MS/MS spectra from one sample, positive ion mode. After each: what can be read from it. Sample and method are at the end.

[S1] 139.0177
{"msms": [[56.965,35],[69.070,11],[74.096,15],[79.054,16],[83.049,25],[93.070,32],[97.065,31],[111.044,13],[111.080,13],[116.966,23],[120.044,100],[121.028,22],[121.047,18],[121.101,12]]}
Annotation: Likely calcium adduct ion: CaC4H7N2O+. A better scan would help confirm this. (p = 0.77). Retention time: 4.4 min.

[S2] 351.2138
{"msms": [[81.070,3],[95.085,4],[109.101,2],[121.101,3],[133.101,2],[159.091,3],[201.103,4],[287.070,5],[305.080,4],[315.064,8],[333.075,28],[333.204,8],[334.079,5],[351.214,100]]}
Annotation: Likely formula C18H32O5 ([M+Na]+, ion C18H32NaO5+). Retention time: 4.2 min.

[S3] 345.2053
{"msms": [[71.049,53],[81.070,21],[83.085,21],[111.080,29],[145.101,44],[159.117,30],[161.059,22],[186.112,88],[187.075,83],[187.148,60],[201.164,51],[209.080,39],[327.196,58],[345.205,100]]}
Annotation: Likely formula C21H28O4 ([M+H]+, ion C21H29O4+). (p = 0.84). Retention time: 4.1 min.
Peak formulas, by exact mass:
71.049 C4H7O+
81.070 C6H9+
83.085 C6H11+
111.080 C7H11O+
145.101 C11H13+
159.117 C12H15+
161.059 C10H9O2+
187.075 C12H11O2+
187.148 C14H19+
201.164 C15H21+
209.080 C11H13O4+
345.205 precursor

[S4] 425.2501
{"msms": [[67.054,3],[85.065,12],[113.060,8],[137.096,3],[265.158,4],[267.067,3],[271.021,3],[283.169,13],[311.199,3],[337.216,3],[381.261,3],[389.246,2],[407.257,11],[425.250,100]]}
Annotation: Tentative composition C21H38NaO7+. Another ion of the same compound would help confirm this. (p = 0.70). Retention time: 4.7 min.
Peak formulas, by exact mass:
67.054 C5H7+
85.065 C5H9O+
113.060 C6H9O2+
137.096 C9H13O+
283.169 C19H23O2+
381.261 C20H38NaO5+ (loss of CO2)
425.250 precursor

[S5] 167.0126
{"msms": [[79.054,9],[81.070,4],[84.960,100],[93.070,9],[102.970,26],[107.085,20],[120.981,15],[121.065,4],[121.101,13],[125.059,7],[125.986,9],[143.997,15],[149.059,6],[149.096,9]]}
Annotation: Likely inorganic or metal-containing ion. A better scan would help confirm this. (p = 0.78). Retention time: 4.7 min.

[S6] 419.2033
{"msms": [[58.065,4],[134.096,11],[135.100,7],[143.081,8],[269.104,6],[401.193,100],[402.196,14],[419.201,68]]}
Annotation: Likely formula C21H32O7 ([M+Na]+, ion C21H32NaO7+). (p = 0.85). Retention time: 4.7 min.
Peak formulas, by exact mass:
401.193 C21H30NaO6+ (loss of H2O)
419.201 precursor

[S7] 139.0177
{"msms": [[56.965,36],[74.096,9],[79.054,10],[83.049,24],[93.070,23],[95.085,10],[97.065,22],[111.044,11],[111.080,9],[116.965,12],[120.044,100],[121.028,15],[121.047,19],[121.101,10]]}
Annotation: Likely calcium adduct ion: CaC4H7N2O+. A better scan would help confirm this. (p = 0.77). Retention time: 4.5 min.

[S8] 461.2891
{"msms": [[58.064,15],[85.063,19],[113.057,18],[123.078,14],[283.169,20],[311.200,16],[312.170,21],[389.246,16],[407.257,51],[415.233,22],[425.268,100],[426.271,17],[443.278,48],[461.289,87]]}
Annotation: Likely formula C27H40O6 ([M+H]+, ion C27H41O6+). (p = 0.81). Retention time: 4.5 min.
Peak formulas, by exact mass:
283.169 C19H23O2+
311.200 C21H27O2+
312.170 C20H24O3+•
389.246 C27H33O2+ (loss of H8O4)
407.257 C27H35O3+ (loss of 3 H2O)
425.268 C27H37O4+ (loss of 2 H2O)
443.278 C27H39O5+ (loss of H2O)
461.289 precursor

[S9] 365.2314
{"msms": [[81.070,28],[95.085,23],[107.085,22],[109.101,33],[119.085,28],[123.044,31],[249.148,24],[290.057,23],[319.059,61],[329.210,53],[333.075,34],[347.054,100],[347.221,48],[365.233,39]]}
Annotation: Likely formula C21H32O5 ([M+H]+, ion C21H33O5+). (p = 0.91). Retention time: 4.4 min.
Peak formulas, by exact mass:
81.070 C6H9+
95.085 C7H11+
107.085 C8H11+
109.101 C8H13+
119.085 C9H11+
123.044 C7H7O2+
249.148 C15H21O3+
329.210 C21H29O3+ (loss of 2 H2O)
347.221 C21H31O4+ (loss of H2O)
365.233 precursor

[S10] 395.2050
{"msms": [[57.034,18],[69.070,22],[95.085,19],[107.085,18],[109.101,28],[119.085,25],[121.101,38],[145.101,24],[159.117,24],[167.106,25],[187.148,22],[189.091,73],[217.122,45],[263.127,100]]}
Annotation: Likely formula C21H30O7 ([M+H]+, ion C21H31O7+). A better scan would help confirm this. (p = 0.86). Retention time: 4.8 min.
Ranked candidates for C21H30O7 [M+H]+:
0.31 Emerone C, Cc1oc(=O)c2c(c1C)OC1(C)C(C2)C(C)C(C)(O)OC1C(O)C(=O)C(C)C
0.69 something else
Peak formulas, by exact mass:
57.034 C3H5O+
69.070 C5H9+
95.085 C7H11+
107.085 C8H11+
109.101 C8H13+
119.085 C9H11+
145.101 C11H13+
159.117 C12H15+
167.106 C10H15O2+
187.148 C14H19+
189.091 C12H13O2+
217.122 C14H17O2+
263.127 C15H19O4+

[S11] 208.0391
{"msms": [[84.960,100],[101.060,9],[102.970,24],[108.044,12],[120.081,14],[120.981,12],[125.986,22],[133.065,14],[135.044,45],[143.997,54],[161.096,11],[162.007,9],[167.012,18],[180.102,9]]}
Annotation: No confident match or formula. Retention time: 4.7 min.

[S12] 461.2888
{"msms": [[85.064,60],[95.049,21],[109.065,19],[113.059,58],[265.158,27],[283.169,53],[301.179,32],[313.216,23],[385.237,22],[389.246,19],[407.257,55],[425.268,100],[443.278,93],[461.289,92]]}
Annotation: Likely formula C27H40O6 ([M+H]+, ion C27H41O6+). (p = 0.76). Retention time: 4.8 min.
Peak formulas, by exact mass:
85.064 C5H9O+
95.049 C6H7O+
109.065 C7H9O+
113.059 C6H9O2+
283.169 C19H23O2+
301.179 C19H25O3+
313.216 C21H29O2+
385.237 C24H33O4+ (loss of C3H8O2)
389.246 C27H33O2+ (loss of H8O4)
407.257 C27H35O3+ (loss of 3 H2O)
425.268 C27H37O4+ (loss of 2 H2O)
443.278 C27H39O5+ (loss of H2O)
461.289 precursor

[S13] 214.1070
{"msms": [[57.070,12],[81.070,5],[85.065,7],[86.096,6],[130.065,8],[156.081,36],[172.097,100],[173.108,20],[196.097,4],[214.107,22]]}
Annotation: Likely formula C10H15NO4 ([M+H]+, ion C10H16NO4+). (p = 0.72). Retention time: 4.7 min.
Peak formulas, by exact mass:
57.070 C4H9+
81.070 C6H9+
85.065 C5H9O+
86.096 C5H12N+
130.065 C9H8N+ (loss of CH8O4)
172.097 C8H14NO3+ (loss of C2H2O)
196.097 C10H14NO3+ (loss of H2O)
214.107 precursor

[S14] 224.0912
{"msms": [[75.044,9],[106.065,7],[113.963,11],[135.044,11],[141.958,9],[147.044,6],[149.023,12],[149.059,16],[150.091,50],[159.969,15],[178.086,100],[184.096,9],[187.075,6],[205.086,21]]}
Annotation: Likely formula C11H13NO4 ([M+H]+, ion C11H14NO4+). (p = 0.88). Retention time: 4.1 min.
Peak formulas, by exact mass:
75.044 C3H7O2+
106.065 C7H8N+
135.044 C8H7O2+ (loss of C3H7NO2)
147.044 C9H7O2+ (loss of C2H7NO2)
149.023 C8H5O3+ (loss of C3H9NO)
149.059 C9H9O2+ (loss of C2H5NO2)
150.091 C9H12NO+ (loss of C2H2O3)
178.086 C10H12NO2+ (loss of CH2O2)

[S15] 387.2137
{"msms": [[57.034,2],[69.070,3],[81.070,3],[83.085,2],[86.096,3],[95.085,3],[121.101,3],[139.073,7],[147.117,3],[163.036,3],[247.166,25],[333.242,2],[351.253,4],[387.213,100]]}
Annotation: Small ions: 147.117 C11H15+, 95.085 C7H11+, 86.096 C5H12N+, 83.085 C6H11+, 81.070 C6H9+, 69.070 C5H9+, 57.034 C3H5O+. Retention time: 4.4 min.

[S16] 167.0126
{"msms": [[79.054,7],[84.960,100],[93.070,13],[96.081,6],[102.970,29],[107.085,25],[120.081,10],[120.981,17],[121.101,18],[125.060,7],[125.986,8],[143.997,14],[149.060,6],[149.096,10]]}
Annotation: Likely calcium adduct ion: CaC5H7N2O2+. A better scan would help confirm this. (p = 0.74). Retention time: 4.1 min.

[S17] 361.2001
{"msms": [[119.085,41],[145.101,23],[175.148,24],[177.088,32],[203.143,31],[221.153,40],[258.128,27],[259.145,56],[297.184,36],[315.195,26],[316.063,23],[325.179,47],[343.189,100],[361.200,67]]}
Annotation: Mass differences fit H2O to 343.189, 2 H2O to 325.179, CH2O2 to 315.195, CH2O2 + H2O to 297.184. Small ions: 145.101 C11H13+, 119.085 C9H11+. Retention time: 4.4 min.

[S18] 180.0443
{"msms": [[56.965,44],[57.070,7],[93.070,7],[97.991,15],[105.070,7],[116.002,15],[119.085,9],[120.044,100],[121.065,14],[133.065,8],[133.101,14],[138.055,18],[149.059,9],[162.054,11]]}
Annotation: Small ions: 105.070 C8H9+, 57.070 C4H9+. Retention time: 4.1 min.

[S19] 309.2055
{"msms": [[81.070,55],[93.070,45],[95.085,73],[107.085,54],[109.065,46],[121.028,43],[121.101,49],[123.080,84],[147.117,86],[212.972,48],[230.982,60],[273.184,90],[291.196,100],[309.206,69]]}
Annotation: Ion formula C18H29O4+; adduct and structure open. (p = 1.00). Retention time: 4.5 min.
Peak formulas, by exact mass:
81.070 C6H9+
93.070 C7H9+
95.085 C7H11+
107.085 C8H11+
109.065 C7H9O+
121.028 C7H5O2+
123.080 C8H11O+
147.117 C11H15+
273.184 C18H25O2+ (loss of 2 H2O)
309.206 precursor

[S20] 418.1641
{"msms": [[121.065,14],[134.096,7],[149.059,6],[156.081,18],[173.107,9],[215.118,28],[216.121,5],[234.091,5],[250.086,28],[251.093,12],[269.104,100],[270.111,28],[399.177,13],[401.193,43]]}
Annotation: Small ions: 173.107 C11H13N2+, 156.081 C11H10N+, 134.096 C9H12N+, 121.065 C8H9O+. Retention time: 4.8 min.

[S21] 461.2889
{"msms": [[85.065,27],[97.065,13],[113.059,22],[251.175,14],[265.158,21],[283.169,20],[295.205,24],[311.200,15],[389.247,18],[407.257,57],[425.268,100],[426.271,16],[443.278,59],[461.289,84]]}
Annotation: Likely formula C27H40O6 ([M+H]+, ion C27H41O6+). (p = 0.76). Retention time: 4.2 min.
Peak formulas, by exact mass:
85.065 C5H9O+
97.065 C6H9O+
113.059 C6H9O2+
283.169 C19H23O2+
295.205 C21H27O+
311.200 C21H27O2+
389.247 C27H33O2+ (loss of H8O4)
407.257 C27H35O3+ (loss of 3 H2O)
425.268 C27H37O4+ (loss of 2 H2O)
443.278 C27H39O5+ (loss of H2O)
461.289 precursor

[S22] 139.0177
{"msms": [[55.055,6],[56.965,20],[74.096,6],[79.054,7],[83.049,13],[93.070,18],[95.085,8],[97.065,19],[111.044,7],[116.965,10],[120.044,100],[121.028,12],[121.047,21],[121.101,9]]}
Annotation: Likely calcium adduct ion: CaC4H7N2O+. A better scan would help confirm this. (p = 0.77). Retention time: 4.7 min.

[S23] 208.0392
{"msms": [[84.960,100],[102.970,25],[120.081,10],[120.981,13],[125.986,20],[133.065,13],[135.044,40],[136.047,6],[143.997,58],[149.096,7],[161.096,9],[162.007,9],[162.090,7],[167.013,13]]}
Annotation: No confident match or formula. Retention time: 4.3 min.

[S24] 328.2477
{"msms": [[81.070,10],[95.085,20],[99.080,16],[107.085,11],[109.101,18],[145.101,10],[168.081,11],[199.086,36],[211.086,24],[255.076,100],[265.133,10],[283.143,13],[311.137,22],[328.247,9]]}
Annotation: Likely formula C18H30O4 ([M+NH4]+, ion C18H34NO4+). Some main peaks are unassigned, so the spectrum may be mixed. Retention time: 4.4 min.

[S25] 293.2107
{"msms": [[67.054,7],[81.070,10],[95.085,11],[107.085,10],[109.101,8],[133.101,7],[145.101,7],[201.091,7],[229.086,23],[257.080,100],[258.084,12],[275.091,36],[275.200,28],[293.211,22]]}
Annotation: Ion formula C18H29O3+; adduct and structure open. Some main peaks are unassigned, so the spectrum may be mixed. Retention time: 4.5 min.

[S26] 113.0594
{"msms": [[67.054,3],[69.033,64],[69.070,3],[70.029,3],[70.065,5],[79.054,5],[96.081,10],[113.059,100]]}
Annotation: Tentatively (Hydroxyethyl)methacrylate, C=C(C)C(=O)OCCO (C6H10O3, [M+H-H2O]+). (p = 0.67). Retention time: 4.7 min.
Ranked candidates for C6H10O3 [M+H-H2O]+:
0.67 (Hydroxyethyl)methacrylate, C=C(C)C(=O)OCCO
0.33 something else
Peak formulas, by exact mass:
67.054 C5H7+ (loss of CH2O2)
69.033 C4H5O+ (loss of C2H4O)
69.070 C5H9+ (loss of CO2)
113.059 precursor

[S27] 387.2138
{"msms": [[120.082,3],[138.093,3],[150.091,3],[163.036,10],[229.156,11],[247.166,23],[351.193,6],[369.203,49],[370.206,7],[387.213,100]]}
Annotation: Likely formula C21H32O5 ([M+Na]+, ion C21H32NaO5+). (p = 0.83). Retention time: 4.2 min.
Ranked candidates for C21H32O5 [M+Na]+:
0.07 BCA 2, CC(=CCCC(C)C1=CCC(C)(O)C1CC1=C(O)C(O)CCC1=O)CO
0.07 Talarolutin B, CC1CC(=O)C2=C(O1)OC1(C)CCC3C(C)(C)C(O)CC(O)C3(C)C1C2
0.04 Tricycloalternarene 6a, CC(CCC(O)C(C)(C)O)C1=CCC2(C)OC3=C(CC12)C(=O)CCC3O
0.82 something else
Peak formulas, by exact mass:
163.036 C7H8NaO3+
229.156 C14H22NaO+
247.166 C14H24NaO2+
369.203 C21H30NaO4+ (loss of H2O)
387.213 precursor

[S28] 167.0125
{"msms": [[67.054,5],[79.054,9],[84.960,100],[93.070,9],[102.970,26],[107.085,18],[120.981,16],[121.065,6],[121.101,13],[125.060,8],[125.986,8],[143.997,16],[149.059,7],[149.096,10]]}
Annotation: Likely inorganic or metal-containing ion. A better scan would help confirm this. (p = 0.78). Retention time: 4.5 min.

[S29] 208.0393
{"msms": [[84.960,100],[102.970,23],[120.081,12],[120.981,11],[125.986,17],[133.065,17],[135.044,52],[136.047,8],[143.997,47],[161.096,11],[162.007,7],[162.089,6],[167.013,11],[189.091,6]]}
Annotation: Likely calcium adduct ion: CaC7H10N3O2+. (p = 0.61). Retention time: 4.1 min.

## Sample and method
Sample origin: Alternaria
Acquired on: Q Exactive
Preparation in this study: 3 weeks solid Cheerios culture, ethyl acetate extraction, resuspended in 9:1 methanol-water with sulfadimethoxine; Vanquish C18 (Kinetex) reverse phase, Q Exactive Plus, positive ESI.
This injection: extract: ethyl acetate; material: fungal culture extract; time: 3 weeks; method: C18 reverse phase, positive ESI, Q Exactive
Project: Chemical and Genetic Fungal Diversity
